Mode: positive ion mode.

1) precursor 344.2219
	58.066	2839 C3H8N+
	74.097	9999 C4H12N+
	85.065	1531 C5H9O+
	100.076	1617 C5H10NO+
	107.086	1698 C8H11+
	119.086	1132 C9H11+
	131.086	1350
	145.065	3615 C10H9O+
	147.080	2018 C10H11O+
	167.106	1566 C10H15O2+
	173.133	2392
	227.142	889 C16H19O+
	239.179	1561 C18H23+
	249.164	1808 C19H21+
	257.190	1039 C18H25O+
	267.174	7543 C19H23O+
	268.176	1935
	269.190	2890 C19H25O+
	285.185	2627 C19H25O2+
	286.187	895
	287.200	3120
	344.221	7841 C21H30NO3+ (precursor)
Assignment: Ion formula probably C21H30NO3+. (p = 0.65). It comes off at 2.6 min.

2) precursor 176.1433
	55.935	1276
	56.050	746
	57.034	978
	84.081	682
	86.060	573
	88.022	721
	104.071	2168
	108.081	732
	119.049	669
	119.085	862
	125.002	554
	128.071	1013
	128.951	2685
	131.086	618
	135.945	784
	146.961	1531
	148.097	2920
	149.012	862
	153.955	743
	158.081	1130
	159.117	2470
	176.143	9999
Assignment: Composition C12H18N+; not identified further. A better scan would help confirm this. It comes off at 1.4 min.

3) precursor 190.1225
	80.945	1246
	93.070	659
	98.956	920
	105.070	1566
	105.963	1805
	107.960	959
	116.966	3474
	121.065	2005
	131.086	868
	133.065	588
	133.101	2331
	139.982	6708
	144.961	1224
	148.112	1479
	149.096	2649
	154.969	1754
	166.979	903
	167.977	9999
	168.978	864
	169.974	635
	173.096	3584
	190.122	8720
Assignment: Ion formula probably C12H16NO+. Some main peaks are unassigned, so the spectrum may be mixed. It comes off at 2.5 min.

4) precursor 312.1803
	57.071	926 C4H9+
	74.097	9999 C4H12N+
	75.100	474
	147.080	293
	149.059	284
	187.076	203
	187.112	1060 C13H15O+
	218.225	1039
Assignment: Ion formula probably C16H26NO5+. (p = 0.80). It comes off at 2.1 min.

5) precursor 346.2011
	60.045	1265 C2H6NO+
	74.097	2357 C4H12N+
	85.065	957 C5H9O+
	89.060	999
	107.086	746 C8H11+
	121.101	781
	133.101	565
	145.101	1937
	147.081	573 C10H11O+
	149.096	728 C10H13O+
	155.086	1016 C12H11+
	157.101	656 C12H13+
	159.117	890
	197.132	712 C15H17+
	199.148	592 C15H19+
	211.147	1423
	227.143	9999 C16H19O+
	228.147	1789
	249.112	757 C14H17O4+
	253.195	923 C19H25+
	269.190	854 C19H25O+
	271.205	845 C19H27O+
Assignment: Ion formula probably C20H28NO4+. (p = 0.65). It comes off at 3.1 min.

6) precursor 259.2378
	57.071	1328 C4H9+
	60.045	2746 C2H6NO+
	69.070	482 C5H9+
	74.097	9999 C4H12N+
	75.100	770
	105.070	462 C8H9+
	107.086	600 C8H11+
	109.101	3388 C8H13+
	119.085	637 C9H11+
	127.112	1507 C8H15O+
	143.086	585
	145.101	467
	161.096	510
	173.134	521
	186.149	1223 C10H20NO2+
	189.093	488
	194.943	726
	200.093	598
	201.127	922
	211.108	844
	219.111	2178
	229.119	704
Assignment: Ion formula probably C14H31N2O2+. This spectrum alone may not be enough to confirm it. (p = 0.65). It comes off at 2.4 min.

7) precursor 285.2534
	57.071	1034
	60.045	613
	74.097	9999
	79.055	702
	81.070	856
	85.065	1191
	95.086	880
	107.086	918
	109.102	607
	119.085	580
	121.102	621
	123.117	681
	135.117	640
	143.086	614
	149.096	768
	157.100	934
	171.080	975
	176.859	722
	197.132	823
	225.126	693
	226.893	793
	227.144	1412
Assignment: Low-mass fragments fit 109.102 C8H13+, 95.086 C7H11+, 85.065 C5H9O+. It comes off at 2.9 min.

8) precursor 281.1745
	57.071	658 C4H9+
	69.070	431 C5H9+
	74.097	2014
	81.070	382 C6H9+
	83.086	336 C6H11+
	85.065	352 C5H9O+
	89.060	386
	93.070	323 C7H9+
	95.049	326 C6H7O+
	95.086	462 C7H11+
	99.044	559 C5H7O2+
	101.023	429 C4H5O3+
	107.086	498 C8H11+
	119.085	349 C9H11+
	147.117	369
	149.096	446 C10H13O+
	217.123	453 C14H17O2+
	235.132	489 C14H19O3+
	263.127	842
	266.999	380
	268.000	346
	281.174	9999 C16H25O4+ (precursor)
Assignment: Ion formula probably C16H25O4+. (p = 0.88). It comes off at 3.1 min.

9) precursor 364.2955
	50.958	288
	59.050	333
	60.045	1863 C2H6NO+
	69.071	341
	70.066	353
	74.097	2021 C4H12N+
	80.948	328
	85.065	391
	95.086	318
	113.025	300
	133.101	546
	145.101	363
	173.132	428
	237.782	314
	246.221	2031
	247.225	396
	287.200	346
	294.933	327
	305.258	9999 C19H33N2O+
	306.262	2140
	338.672	377
	364.293	2668 C21H38N3O2+ (precursor)
Assignment: Ion formula probably C21H38N3O2+. Another ion of the same compound would help confirm this. (p = 0.64). It comes off at 2.5 min.

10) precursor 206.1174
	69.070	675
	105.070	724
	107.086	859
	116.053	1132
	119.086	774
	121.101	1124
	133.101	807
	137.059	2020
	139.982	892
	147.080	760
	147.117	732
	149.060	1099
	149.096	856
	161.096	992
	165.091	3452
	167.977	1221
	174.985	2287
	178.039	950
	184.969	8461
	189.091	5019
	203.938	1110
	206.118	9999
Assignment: Composition C12H16NO2+; not identified further. It comes off at 2.1 min.

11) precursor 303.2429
	74.097	2062 C4H12N+
	81.070	1576 C6H9+
	84.081	980 C5H10N+
	90.977	1167
	93.070	727 C7H9+
	95.086	897 C7H11+
	108.081	3567 C7H10N+
	109.101	1040 C8H13+
	112.113	807 C7H14N+
	119.086	1373 C9H11+
	121.101	760
	145.101	1162
	147.116	724
	159.118	723
	187.148	783 C14H19+
	189.164	1221 C14H21+
	226.893	1564
	244.206	4934 C17H26N+
	245.209	1139
	246.221	3083 C17H28N+
	253.880	1019
	303.242	9999 C19H31N2O+ (precursor)
Assignment: Ion formula probably C19H31N2O+. (p = 0.57). It comes off at 2.6 min.
Structure candidates for C19H30N2O [M+H]+, most likely first: CC12CCC(O)CC1=CCC1C2CCC2(C)C(=NN)CCC12 0.29; CC12CCC3C(CC=C4CC(N)(N)CCC43C)C1CC=C2O 0.08; CC12CCC3C(CCC4=CC(N)(N)CCC43C)C1CC=C2O 0.05; none of these 0.58

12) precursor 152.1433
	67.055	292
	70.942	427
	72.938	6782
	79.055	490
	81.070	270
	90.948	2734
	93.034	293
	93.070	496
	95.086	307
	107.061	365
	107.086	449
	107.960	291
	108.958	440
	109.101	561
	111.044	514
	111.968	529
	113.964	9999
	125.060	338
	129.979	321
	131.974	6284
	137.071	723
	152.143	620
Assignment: Ion formula probably C10H18N+. Some main peaks are unassigned, so the spectrum may be mixed. It comes off at 2.9 min.

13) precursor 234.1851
	55.935	2739
	57.070	1870 C4H9+
	73.029	1521
	81.070	1288 C6H9+
	110.097	1023 C7H12N+
	119.086	1128 C9H11+
	121.101	1088
	131.085	958
	133.101	961
	147.116	1420
	159.117	2888
	161.096	973 C11H13O+
	176.143	6025 C12H18N+
	177.147	1410
	178.159	2179 C12H20N+
	179.106	1297
	183.912	3073
	193.929	1701
	201.922	1761
	211.940	2401
	213.922	4440
	234.185	9999 C15H24NO+ (precursor)
Assignment: Ion formula probably C15H24NO+. (p = 0.80). It comes off at 2.6 min.

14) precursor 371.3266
	57.071	925 C4H9+
	60.045	287
	73.047	673
	74.097	9999 C4H12N+
	75.100	295
	89.060	232
	91.058	790
	107.086	349
	109.101	226
	145.101	244
	195.117	338
	209.132	321
	219.806	757
	251.179	1435
	267.174	221
	269.191	432
	285.011	549
	297.184	1421
	298.182	515
	313.181	303
	315.195	751
	356.224	255
Assignment: Ion formula probably C21H43N2O3+. (p = 0.57). It comes off at 2.7 min.

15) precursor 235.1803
	55.935	565
	57.070	270
	69.070	224
	70.065	254
	84.081	457 C5H10N+
	93.070	278
	107.086	451 C8H11+
	110.097	3103 C7H12N+
	111.099	262
	119.086	350
	121.101	330
	124.112	1416 C8H14N+
	135.116	370
	136.112	285
	159.117	385
	176.143	9999 C12H18N+
	177.147	1492
	178.159	1606 C12H20N+
	183.912	462
	201.923	337
	213.922	806
	235.181	6347 C14H23N2O+ (precursor)
Assignment: Ion formula probably C14H23N2O+. (p = 0.82). It comes off at 1.1 min.

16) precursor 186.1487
	55.935	2357
	60.045	6142 C2H6NO+
	67.055	742 C5H7+
	69.070	475 C5H9+
	74.953	427
	90.948	829
	105.935	1301
	109.101	9999 C8H13+
	110.105	886
	113.964	653
	118.943	585
	123.946	756
	127.112	782 C8H15O+
	128.951	1083
	135.946	617
	137.986	438
	146.961	698
	160.096	443
	163.940	1080
	165.981	554
	167.055	485
	181.951	1404
Assignment: Likely formula C10H19NO2 ([M+H]+, ion C10H20NO2+). (p = 0.85). It comes off at 2.2 min.

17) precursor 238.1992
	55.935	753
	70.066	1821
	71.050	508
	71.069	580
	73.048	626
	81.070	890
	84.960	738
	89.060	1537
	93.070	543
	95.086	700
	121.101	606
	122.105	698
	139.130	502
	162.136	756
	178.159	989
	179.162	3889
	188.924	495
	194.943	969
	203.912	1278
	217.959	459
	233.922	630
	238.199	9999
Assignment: Composition C14H25N2O+; not identified further. The selected precursor is its M+1 isotope peak. It comes off at 0.7 min.

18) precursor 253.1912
	55.055	1005 C4H7+
	55.935	704
	57.070	1660 C4H9+
	67.055	720 C5H7+
	69.070	1427 C5H9+
	70.066	3493 C4H8N+
	72.938	751
	81.070	1026 C6H9+
	83.086	1020 C6H11+
	95.086	1505 C7H11+
	107.085	738 C8H11+
	109.101	851 C8H13+
	110.071	1288
	119.086	648 C9H11+
	131.086	1125
	155.085	978
	159.117	1248
	173.132	2141
	177.127	1101 C12H17O+
	194.153	1029
	211.146	801
	253.191	9999 C14H25N2O2+ (precursor)
Assignment: Ion formula probably C14H25N2O2+. Another ion of the same compound would help confirm this. (p = 0.70). It comes off at 0.5 min.

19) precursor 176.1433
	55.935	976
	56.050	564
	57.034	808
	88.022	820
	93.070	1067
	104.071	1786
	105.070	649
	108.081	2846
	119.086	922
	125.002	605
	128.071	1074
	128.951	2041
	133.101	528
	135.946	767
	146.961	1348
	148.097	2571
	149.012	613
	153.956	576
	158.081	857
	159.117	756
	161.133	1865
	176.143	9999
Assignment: Composition C12H18N+; not identified further. A better scan would help confirm this. It comes off at 1.7 min.

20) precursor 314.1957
	56.971	328
	57.070	1080 C4H9+
	74.097	9999
	75.100	659
	95.049	412 C6H7O+
	109.101	555 C8H13+
	125.043	457
	145.101	467
	147.080	748 C10H11O+
	149.096	617 C10H13O+
	159.115	456
	171.080	464 C12H11O+
	187.075	551
	187.112	3193 C13H15O+
	269.154	362
	269.187	615
	271.203	679
	303.339	578
	308.708	357
Assignment: Ion formula probably C16H28NO5+. (p = 0.79). It comes off at 2.0 min.

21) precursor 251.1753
	57.071	773 C4H9+
	59.050	2082 C3H7O+
	60.045	1947 C2H6NO+
	70.066	2051 C4H8N+
	81.070	748 C6H9+
	93.070	909 C7H9+
	95.086	1732 C7H11+
	104.107	1248 C5H14NO+
	105.070	892 C8H9+
	107.086	1365 C8H11+
	109.102	1301 C8H13+
	119.086	875 C9H11+
	121.101	1252
	133.101	9999
	134.105	1357
	135.081	792 C9H11O+
	150.128	3086 C10H16N+
	159.117	1282
	191.180	1349
	192.138	1911 C12H18NO+
	197.117	1030
	251.177	853 C14H23N2O2+ (precursor)
Assignment: Likely formula C14H22N2O2 ([M+H]+, ion C14H23N2O2+). (p = 0.79). It comes off at 1.2 min.
Structure candidates for C14H22N2O2 [M+H]+, most likely first: N-(6-acetamidocyclodeca-3,8-dien-1-yl)acetamide, CC(=O)NC1CC=CCC(NC(C)=O)CC=CC1 0.06; N-(3-acetamido-1-adamantyl)acetamide, CC(=O)NC12CC3CC(C1)CC(NC(C)=O)(C3)C2 0.05; none of these 0.89

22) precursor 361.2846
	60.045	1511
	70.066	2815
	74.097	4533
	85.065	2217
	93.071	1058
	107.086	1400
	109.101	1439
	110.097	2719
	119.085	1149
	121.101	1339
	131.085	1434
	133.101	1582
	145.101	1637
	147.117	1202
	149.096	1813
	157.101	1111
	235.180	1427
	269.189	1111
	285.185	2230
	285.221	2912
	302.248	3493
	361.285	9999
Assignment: Low-mass fragments fit 157.101 C12H13+, 149.096 C10H13O+, 119.085 C9H11+, 110.097 C7H12N+, 109.101 C8H13+, 107.086 C8H11+, 85.065 C5H9O+. It comes off at 3.0 min.

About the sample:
Source given for the study: environmental samples
MS platform: Q Exactive HF
Preparation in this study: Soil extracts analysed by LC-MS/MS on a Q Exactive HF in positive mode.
Sample: material: forest soil; method: positive mode LC-MS/MS, Q Exactive HF; setting: forest
Project: Tuebingen Forest Soil Meta-Metabolome
